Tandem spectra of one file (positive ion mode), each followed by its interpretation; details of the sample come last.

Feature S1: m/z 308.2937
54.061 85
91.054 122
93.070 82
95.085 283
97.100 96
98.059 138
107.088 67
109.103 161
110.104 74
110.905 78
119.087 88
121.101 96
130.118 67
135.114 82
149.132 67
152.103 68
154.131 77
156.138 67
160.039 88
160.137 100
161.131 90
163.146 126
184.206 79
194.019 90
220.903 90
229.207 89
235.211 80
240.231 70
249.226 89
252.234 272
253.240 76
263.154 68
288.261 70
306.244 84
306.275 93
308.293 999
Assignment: Best ion formula, uncertain: C20H38NO+. Retention 743 s.

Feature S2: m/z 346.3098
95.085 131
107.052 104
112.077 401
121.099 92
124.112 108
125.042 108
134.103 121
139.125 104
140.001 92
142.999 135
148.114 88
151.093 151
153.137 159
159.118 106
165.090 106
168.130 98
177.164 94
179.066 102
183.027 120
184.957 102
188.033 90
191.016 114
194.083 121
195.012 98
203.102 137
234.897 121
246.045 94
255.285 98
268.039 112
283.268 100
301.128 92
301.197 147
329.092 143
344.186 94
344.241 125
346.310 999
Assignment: Fragments with one fitting formula: 124.112 C8H14N+, 95.085 C7H11+. No confident formula. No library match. Retention 782 s.

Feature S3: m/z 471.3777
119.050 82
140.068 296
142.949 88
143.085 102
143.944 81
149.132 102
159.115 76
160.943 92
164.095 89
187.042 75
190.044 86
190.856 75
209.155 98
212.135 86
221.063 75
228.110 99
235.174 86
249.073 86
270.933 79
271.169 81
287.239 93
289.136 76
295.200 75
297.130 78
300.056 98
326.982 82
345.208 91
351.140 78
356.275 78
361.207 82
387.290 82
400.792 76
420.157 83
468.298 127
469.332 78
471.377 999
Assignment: Fragments with one fitting formula: 149.132 C11H17+, 143.085 C11H11+. No confident formula. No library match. Retention 744 s.

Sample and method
Listed for the study as a whole: Homo sapiens, Rattus norvegicus
MS platform: maXis
Preparation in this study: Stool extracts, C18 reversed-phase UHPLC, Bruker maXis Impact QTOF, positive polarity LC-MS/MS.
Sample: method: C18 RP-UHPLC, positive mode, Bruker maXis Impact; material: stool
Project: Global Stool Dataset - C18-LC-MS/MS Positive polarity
Tags: Stool
